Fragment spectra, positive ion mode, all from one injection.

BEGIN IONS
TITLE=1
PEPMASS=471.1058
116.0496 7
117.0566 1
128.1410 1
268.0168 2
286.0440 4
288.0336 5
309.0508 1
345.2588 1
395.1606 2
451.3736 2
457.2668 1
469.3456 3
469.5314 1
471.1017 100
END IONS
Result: Losses from the precursor: C6H10O5 to 309.0508. Low-mass fragments fit 116.0496 C8H6N+. Eluted at 1915 s.

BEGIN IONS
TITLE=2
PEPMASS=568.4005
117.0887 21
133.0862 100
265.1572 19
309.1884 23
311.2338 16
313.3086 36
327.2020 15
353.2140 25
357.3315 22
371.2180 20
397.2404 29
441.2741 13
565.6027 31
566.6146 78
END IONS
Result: Low-mass fragments fit 133.0862 C6H13O3+. Eluted at 1862 s.

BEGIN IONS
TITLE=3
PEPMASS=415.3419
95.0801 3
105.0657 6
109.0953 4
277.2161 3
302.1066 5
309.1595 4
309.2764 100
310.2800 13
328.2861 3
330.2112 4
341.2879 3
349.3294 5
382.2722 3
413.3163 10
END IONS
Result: Likely 2-[2-(2-hydroxyethoxy)ethoxy]ethyl (Z)-octadec-9-enoate, CCCCCCCCC=CCCCCCCCC(=O)OCCOCCOCCO or a close isomer (C24H46O5, [M+H]+). Eluted at 1903 s.
Ranked candidates for C24H46O5 [M+H]+: 2-[2-(2-hydroxyethoxy)ethoxy]ethyl (Z)-octadec-9-enoate, CCCCCCCCC=CCCCCCCCC(=O)OCCOCCOCCO: 72%; other: 28%

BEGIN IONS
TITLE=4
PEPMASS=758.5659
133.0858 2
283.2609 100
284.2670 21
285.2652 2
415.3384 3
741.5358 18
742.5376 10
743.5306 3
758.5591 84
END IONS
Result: Losses from the precursor: NH3 to 741.5358. Fragments: 741.5358 C38H77O13+, 283.2609 C18H35O2+. Tentatively CCCCCCCCCCCCCCCC(=O)OCCOCCOCCOCCOCCOCCOCCOCCOCCOCCOCCO or a related isomer (C38H76O13, [M+NH4]+). Eluted at 1858 s.
Ranked candidates for C38H76O13 [M+NH4]+: CCCCCCCCCCCCCCCC(=O)OCCOCCOCCOCCOCCOCCOCCOCCOCCOCCOCCO: 69%; other: 31%

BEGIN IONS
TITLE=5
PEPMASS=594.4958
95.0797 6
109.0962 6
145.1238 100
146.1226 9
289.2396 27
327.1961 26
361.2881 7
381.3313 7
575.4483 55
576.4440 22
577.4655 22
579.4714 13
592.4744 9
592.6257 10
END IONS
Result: Losses from the precursor: NH3 to 577.4655. Best ion formula, uncertain: C32H68NO8+. Some main peaks are unassigned, so the spectrum may be mixed. Eluted at 1911 s.

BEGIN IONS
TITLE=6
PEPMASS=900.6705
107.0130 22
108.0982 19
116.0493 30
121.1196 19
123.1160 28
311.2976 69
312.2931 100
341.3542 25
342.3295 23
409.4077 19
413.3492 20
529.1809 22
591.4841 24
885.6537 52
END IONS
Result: Best ion formula, uncertain: C50H95NO10P+. Eluted at 1856 s.

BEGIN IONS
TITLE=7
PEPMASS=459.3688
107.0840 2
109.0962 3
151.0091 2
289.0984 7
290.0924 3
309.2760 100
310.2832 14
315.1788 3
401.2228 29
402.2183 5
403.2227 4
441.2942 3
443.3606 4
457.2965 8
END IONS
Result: Ion C26H51O6+, likely [M+H]+ of C26H50O6; structure open. Eluted at 1900 s.

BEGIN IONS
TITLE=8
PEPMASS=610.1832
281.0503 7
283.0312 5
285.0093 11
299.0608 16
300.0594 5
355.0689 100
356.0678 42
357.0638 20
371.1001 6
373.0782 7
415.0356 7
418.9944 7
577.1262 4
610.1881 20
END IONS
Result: Likely siloxane background ion. Eluted at 1853 s.

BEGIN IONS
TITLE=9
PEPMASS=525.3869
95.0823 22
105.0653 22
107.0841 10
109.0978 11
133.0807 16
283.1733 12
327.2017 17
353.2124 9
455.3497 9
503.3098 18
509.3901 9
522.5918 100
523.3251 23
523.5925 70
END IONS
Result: Low-mass fragments fit 105.0653 C3H9N2O2+. Eluted at 1836 s.

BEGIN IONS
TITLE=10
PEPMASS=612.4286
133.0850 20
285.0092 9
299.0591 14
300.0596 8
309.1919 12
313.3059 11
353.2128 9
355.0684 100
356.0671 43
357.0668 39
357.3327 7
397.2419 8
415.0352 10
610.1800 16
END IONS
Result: Likely siloxane background ion. Eluted at 1844 s.

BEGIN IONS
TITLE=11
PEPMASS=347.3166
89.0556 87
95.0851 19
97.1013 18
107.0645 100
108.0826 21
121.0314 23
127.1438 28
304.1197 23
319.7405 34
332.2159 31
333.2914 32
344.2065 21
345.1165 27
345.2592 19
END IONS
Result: Composition C20H43O4+; not identified further. Another ion of the same compound would help confirm this. Some main peaks are unassigned, so the spectrum may be mixed. Eluted at 1843 s.

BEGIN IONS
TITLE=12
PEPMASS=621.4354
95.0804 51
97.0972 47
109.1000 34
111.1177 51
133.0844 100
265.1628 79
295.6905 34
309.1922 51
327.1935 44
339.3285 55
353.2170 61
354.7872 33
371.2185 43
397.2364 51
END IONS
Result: Low-mass fragments fit 109.1000 C8H13+. Eluted at 1863 s.

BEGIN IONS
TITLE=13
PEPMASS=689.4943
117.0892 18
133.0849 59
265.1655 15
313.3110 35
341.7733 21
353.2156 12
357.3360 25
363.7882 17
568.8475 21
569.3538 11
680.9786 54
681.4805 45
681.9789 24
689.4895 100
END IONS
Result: Assigned ions: 357.3360 C22H45O3+, 353.2156 C16H33O8+. Best ion formula, uncertain: C36H74KO9+. Eluted at 1897 s.

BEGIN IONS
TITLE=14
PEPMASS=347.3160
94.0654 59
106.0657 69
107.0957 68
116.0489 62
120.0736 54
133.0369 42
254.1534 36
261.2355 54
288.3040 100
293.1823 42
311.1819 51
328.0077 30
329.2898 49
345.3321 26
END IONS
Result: Low-mass fragments fit 116.0489 C8H6N+, 106.0657 C7H8N+, 94.0654 C6H8N+. Eluted at 1904 s.

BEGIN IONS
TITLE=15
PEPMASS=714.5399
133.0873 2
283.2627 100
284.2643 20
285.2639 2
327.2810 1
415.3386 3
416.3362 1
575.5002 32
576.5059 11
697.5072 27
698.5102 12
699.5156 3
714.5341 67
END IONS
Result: Losses from the precursor: NH3 to 697.5072. Tentatively CCCCCCCCCCCCCCCC(=O)OCCOCCOCCOCCOCCOCCOCCOCCOCCOCCO or a related isomer (C36H72O12, [M+NH4]+). Eluted at 1862 s.
Ranked candidates for C36H72O12 [M+NH4]+: CCCCCCCCCCCCCCCC(=O)OCCOCCOCCOCCOCCOCCOCCOCCOCCOCCO: 68%; other: 32%

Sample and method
Organism or sample type: Paracoccus homiensis
Instrument: micrOTOF-Q II
Preparation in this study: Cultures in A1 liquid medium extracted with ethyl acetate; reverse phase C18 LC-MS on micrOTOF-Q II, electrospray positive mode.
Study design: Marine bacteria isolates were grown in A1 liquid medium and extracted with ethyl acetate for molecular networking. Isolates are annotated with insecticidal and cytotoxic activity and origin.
Insecticidal activity class: C
Method: C18 reverse phase, ESI positive, micrOTOF-Q II
Medium: A1 liquid medium
Material: bacterial culture extract
Extract: ethyl acetate
Study: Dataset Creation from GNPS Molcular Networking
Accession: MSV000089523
